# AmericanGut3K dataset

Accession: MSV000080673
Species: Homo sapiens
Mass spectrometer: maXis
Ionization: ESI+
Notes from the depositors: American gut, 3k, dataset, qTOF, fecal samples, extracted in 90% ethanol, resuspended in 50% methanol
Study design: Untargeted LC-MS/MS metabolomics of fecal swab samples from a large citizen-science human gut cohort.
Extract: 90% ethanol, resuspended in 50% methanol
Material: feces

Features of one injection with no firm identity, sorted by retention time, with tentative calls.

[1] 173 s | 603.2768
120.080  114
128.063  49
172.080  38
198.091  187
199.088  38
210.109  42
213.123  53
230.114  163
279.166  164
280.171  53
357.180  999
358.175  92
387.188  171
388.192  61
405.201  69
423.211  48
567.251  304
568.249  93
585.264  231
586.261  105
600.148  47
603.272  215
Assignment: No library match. No formula scored well. Precursor loses H2O to 585.264, 2 H2O to 567.251, C12H20O10 to 279.166. Low-mass fragments fit 120.080 C8H10N+.

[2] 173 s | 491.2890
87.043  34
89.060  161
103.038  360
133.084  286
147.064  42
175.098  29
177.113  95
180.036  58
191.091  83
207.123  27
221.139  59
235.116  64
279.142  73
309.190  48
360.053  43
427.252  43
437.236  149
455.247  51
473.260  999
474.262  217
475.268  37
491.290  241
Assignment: Best ion formula, uncertain: C28H44O5P+. This spectrum alone may not be enough to confirm it.

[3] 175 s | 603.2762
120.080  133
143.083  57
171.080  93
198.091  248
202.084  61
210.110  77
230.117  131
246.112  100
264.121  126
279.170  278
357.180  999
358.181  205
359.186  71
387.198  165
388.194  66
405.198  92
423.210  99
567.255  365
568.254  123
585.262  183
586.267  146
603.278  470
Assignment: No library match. Formula candidates: C37H36FN4O3+ (100% of fragment height). Precursor loses H2O to 585.262, C12H20O10 to 279.170. Low-mass fragments fit 120.080 C8H10N+.

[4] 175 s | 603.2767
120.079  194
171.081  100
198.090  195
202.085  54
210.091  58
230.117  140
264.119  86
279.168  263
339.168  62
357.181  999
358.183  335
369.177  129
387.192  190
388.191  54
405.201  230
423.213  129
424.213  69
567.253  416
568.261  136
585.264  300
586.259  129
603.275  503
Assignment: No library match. No formula scored well. Precursor loses H2O to 585.264, 2 H2O to 567.253, C6H12O6 to 423.213, C12H20O10 to 279.168. Low-mass fragments fit 120.079 C8H10N+.

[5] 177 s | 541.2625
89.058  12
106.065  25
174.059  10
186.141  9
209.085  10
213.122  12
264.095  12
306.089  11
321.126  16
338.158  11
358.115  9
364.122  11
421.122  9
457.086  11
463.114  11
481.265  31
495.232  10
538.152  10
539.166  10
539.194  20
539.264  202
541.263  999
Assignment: Best ion formula, uncertain: C22H46KO12+. A better scan would help confirm this.

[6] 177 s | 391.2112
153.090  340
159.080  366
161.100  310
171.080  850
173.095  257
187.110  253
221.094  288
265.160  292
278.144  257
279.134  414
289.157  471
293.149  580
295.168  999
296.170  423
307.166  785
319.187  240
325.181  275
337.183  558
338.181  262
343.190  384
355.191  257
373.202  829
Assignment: Ion C22H31O6+, likely [M+H]+ of C22H30O6; structure open. (p = 0.78).
Annotated peaks: 153.090 C9H13O2+; 159.080 C11H11O+; 171.080 C12H11O+; 173.095 C12H13O+; 187.110 C13H15O+; 279.134 C19H19O2+; 289.157 C21H21O+; 293.149 C20H21O2+ loss of C2H10O4; 295.168 C20H23O2+ loss of C2H8O4; 307.166 C21H23O2+ loss of CH8O4; 319.187 C19H27O4+ loss of C3H4O2; 343.190 C21H27O4+ loss of CH4O2
Chance of each structure for C22H30O6 [M+H]+: COC(O)C(=O)C1(O)CCC2C3CCC4=CC(=O)C=CC4(C)C3C(O)CC21C (10%); CC12C=CC(=O)C=C1CCC1C2C(O)CC2(C)C1CCC2(O)C(C)(O)C(=O)O (9%); COC1CC2C3CCC4=CC(=O)C=CC4(C)C3C(O)CC2(C)C1(O)C(=O)CO (8%); COOC1(C(=O)CO)CCC2C3CCC4=CC(=O)C=CC4(C)C3C(O)CC21C (6%); COC1(C(=O)CO)C(O)CC2C3CCC4=CC(=O)C=CC4(C)C3C(O)CC21C (6%); other (61%)

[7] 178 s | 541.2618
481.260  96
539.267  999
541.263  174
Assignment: Best ion formula, uncertain: C22H46KO12+. A better scan would help confirm this. Much of the strong signal is not assigned to this ion.

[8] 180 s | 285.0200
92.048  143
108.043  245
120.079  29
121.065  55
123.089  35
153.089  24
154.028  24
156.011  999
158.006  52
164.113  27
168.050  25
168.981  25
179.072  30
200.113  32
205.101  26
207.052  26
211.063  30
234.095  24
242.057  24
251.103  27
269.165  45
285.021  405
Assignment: Likely Sulfachloropyridazine, Nc1ccc(S(=O)(=O)Nc2ccc(Cl)nn2)cc1 (C10H9ClN4O2S, [M+H]+). Class: Benzene and substituted derivatives. (p = 0.86).
Annotated peaks: 92.048 C6H6N+ (*c1ccc(N)cc1); 108.043 C6H6NO+; 121.065 C8H9O+; 156.011 C6H6NO2S+ (*S(=O)(=O)c1ccc(N)cc1); 285.021 precursor
Chance of each structure for C10H9ClN4O2S [M+H]+: Sulfachloropyridazine, Nc1ccc(S(=O)(=O)Nc2ccc(Cl)nn2)cc1 (86%); Sulfaclozine, Nc1ccc(S(=O)(=O)Nc2cncc(Cl)n2)cc1 (4%); other (10%)

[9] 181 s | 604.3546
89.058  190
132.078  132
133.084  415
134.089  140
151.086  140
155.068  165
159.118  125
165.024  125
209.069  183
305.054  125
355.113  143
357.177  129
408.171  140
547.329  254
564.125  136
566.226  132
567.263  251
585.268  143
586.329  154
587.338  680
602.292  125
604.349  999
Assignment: Composition C26H54NO14+; not identified further. A better scan would help confirm this.

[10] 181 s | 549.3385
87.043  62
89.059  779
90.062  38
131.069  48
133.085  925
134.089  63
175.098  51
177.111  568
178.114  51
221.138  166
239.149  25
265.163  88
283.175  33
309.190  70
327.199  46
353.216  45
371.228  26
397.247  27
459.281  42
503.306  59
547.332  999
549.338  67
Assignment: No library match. No formula scored well. Low-mass fragments fit 89.059 C4H9O2+, 87.043 C4H7O2+.

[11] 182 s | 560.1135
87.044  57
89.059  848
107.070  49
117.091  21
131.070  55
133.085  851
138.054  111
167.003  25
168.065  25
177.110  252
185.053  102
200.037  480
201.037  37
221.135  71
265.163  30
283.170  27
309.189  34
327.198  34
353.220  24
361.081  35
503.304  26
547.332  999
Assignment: Best ion formula, uncertain: C22H24F2N3O10S+. A better scan would help confirm this. (p = 0.70).
Annotated peaks: 87.044 C4H7O2+; 89.059 C4H9O2+; 107.070 C4H11O3+; 131.070 C6H11O3+; 133.085 C6H13O3+
Chance of each structure for C22H23F2N3O10S [M+H]+: COc1ccnc(CS(=O)c2nc3ccc(OC(F)F)cc3n2C2OC(C(=O)O)C(O)C(O)C2O)c1OC (in silico) (11%); other (89%)

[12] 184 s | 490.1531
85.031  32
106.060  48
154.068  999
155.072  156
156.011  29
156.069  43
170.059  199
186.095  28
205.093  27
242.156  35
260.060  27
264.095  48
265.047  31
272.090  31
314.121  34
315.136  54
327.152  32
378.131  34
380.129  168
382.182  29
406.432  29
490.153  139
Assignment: Best ion formula, uncertain: C24H28NO8S+. (p = 0.68).
Annotated peaks: 154.068 C8H12NS+; 170.059 C11H8NO+; 315.136 C22H19O2+; 490.153 precursor
Chance of each structure for C24H27NO8S [M+H]+: 4-Hydroxy duloxetine glucuronide, CNCCC(Oc1ccc(OC2OC(C(=O)O)C(O)C(O)C2O)c2ccccc12)c1cccs1 (39%); CNCCC(Oc1cccc2c(OC3OC(C(=O)O)C(O)C(O)C3O)cccc12)c1cccs1 (8%); CNCCC(Oc1cccc2cc(OC3OC(C(=O)O)C(O)C(O)C3O)ccc12)c1cccs1 (7%); other (46%)

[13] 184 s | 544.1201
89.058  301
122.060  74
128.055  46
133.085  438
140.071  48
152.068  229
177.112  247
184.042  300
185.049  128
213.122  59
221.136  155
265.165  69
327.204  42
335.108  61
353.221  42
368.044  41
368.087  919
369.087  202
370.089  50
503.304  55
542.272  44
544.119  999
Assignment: [M+H]+ of C22H23F2N3O9S; a weak lead is COc1ccnc(CSc2nc3cc(OC(F)F)ccc3n2C2OC(C(=O)O)C(O)C(O)C2O)c1OC or something close to it. (p = 0.51).
Annotated peaks: 89.058 C4H9O2+; 133.085 C6H13O3+; 140.071 C4H11FNO3+; 152.068 C8H10NO2+; 177.112 C8H17O4+; 544.119 precursor
Chance of each structure for C22H23F2N3O9S [M+H]+: COc1ccnc(CSc2nc3cc(OC(F)F)ccc3n2C2OC(C(=O)O)C(O)C(O)C2O)c1OC (35%); COc1ccnc(CSc2nc3ccc(OC(F)F)cc3n2C2OC(C(=O)O)C(O)C(O)C2O)c1OC (in silico) (5%); other (60%)

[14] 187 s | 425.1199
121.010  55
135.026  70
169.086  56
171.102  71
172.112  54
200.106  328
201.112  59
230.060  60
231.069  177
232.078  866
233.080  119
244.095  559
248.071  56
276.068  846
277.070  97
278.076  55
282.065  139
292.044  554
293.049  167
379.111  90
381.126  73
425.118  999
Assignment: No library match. Formula candidates: C19H25N2O5S2+ (100% of fragment height). If right, neutral C19H24N2O5S2, [M+H]+. Assuming C19H25N2O5S2+: peaks explained: 381.126 C18H25N2O3S2+, 379.111 C18H23N2O3S2+, 292.044 C14H14NO2S2+, 248.071 C13H14NO2S+, 244.095 C14H14NO3+, 232.078 C13H14NOS+, 230.060 C13H12NOS+, 200.106 C13H14NO+, 172.112 C12H14N+, 171.102 C9H15O3+, 135.026 C8H7S+, 121.010 C7H5S+. Precursor loses CH2O2 to 379.111.

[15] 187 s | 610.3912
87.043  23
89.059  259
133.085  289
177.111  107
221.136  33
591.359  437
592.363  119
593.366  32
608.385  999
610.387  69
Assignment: Tentatively HO-PEG13-OH, OCCOCCOCCOCCOCCOCCOCCOCCOCCOCCOCCOCCOCCO (C26H54O14, [M+NH4]+). The selected precursor is its M+2 isotope peak. (p = 0.59)

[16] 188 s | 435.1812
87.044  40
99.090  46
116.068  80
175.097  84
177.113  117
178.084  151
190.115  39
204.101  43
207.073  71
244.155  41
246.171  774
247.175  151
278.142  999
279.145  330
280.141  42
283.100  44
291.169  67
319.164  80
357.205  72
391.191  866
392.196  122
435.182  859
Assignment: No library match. No formula scored well. Precursor loses CO2 to 391.191. Low-mass fragments fit 116.068 C5H10NO2+.

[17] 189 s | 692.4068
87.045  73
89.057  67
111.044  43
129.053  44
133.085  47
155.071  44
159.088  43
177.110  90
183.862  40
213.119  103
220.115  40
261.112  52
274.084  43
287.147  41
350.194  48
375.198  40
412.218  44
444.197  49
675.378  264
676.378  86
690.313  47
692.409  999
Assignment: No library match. Formula candidates: C34H59N3NaO10+ (86% of fragment height). Precursor loses NH3 to 675.378. Low-mass fragments fit 111.044 C6H7O2+.

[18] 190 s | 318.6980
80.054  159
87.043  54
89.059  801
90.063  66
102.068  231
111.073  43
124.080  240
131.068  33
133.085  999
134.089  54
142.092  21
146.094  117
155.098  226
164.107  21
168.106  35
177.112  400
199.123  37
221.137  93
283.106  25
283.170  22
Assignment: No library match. No formula scored well. Low-mass fragments fit 89.059 C4H9O2+, 87.043 C4H7O2+.

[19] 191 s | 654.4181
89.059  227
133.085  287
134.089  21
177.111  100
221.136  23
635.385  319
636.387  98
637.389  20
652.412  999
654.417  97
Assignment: Likely HO-PEG14-OH, OCCOCCOCCOCCOCCOCCOCCOCCOCCOCCOCCOCCOCCOCCO (C28H58O15, [M+NH4]+). The selected precursor is its M+2 isotope peak. (p = 0.74)

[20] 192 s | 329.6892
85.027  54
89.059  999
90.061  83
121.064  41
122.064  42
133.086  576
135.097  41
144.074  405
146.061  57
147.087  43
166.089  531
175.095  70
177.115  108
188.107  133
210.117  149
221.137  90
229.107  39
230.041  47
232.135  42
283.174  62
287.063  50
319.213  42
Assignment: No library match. No formula scored well. Low-mass fragments fit 89.059 C4H9O2+, 85.027 C4H5O2+.

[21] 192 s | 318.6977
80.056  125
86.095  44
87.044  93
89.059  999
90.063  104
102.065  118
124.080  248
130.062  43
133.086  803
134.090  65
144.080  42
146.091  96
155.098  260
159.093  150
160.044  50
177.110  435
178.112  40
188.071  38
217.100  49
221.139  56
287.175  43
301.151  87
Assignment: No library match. No formula scored well. Low-mass fragments fit 89.059 C4H9O2+, 87.044 C4H7O2+.

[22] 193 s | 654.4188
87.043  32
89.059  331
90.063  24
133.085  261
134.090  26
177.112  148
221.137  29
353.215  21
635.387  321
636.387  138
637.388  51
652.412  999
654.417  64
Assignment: Likely HO-PEG14-OH, OCCOCCOCCOCCOCCOCCOCCOCCOCCOCCOCCOCCOCCOCCO (C28H58O15, [M+NH4]+). The selected precursor is its M+2 isotope peak. (p = 0.72)
